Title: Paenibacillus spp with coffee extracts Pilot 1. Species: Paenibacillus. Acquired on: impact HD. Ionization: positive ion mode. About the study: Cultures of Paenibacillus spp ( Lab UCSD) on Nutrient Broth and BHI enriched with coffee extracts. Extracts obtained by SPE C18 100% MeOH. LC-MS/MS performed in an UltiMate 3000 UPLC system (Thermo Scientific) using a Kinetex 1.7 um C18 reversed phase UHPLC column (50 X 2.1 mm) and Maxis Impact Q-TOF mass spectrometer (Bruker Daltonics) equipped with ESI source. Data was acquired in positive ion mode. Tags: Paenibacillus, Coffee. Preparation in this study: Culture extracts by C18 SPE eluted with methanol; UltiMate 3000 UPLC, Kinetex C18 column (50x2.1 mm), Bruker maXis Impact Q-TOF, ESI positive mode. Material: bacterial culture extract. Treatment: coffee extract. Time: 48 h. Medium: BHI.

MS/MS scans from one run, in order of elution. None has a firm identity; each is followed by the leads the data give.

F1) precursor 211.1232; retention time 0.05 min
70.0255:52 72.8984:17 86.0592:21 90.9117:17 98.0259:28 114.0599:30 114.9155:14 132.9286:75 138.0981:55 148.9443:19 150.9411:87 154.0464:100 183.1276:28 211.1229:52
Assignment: Mass differences fit CO to 183.1276.

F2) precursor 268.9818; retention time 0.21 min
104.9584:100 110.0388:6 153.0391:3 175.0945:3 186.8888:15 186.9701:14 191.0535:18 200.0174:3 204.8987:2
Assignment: Reads as inorganic or metal-containing ion.

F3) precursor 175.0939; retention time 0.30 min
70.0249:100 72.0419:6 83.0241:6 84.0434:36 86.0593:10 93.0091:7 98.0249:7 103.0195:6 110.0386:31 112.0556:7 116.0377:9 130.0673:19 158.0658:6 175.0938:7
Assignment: Unknown.

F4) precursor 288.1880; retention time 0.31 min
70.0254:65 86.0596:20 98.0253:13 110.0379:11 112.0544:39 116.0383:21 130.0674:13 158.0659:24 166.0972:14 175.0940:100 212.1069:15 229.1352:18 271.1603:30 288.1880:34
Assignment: Mass differences fit NH3 to 271.1603. Low-mass fragments fit 86.0596 C4H8NO+.

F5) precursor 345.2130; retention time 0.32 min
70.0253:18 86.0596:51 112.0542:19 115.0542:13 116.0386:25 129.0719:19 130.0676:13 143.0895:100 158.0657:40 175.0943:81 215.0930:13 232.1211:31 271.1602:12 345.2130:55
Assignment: Low-mass fragments fit 115.0542 C9H7+, 86.0596 C4H8NO+.

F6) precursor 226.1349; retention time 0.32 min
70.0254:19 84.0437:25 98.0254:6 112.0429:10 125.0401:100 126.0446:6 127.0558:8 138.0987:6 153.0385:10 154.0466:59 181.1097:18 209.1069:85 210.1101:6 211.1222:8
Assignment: Best ion formula, uncertain: C14H16N3+. This scan alone may not settle the call. Some main peaks are unassigned, so the spectrum may be mixed.

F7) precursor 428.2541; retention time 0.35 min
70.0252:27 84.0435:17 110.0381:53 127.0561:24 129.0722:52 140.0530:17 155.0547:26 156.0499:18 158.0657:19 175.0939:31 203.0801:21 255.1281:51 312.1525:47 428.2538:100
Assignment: No annotation.

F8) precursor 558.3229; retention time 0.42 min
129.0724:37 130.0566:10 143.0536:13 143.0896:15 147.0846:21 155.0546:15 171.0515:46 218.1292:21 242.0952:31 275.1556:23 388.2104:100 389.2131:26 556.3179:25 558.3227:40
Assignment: Unassigned.
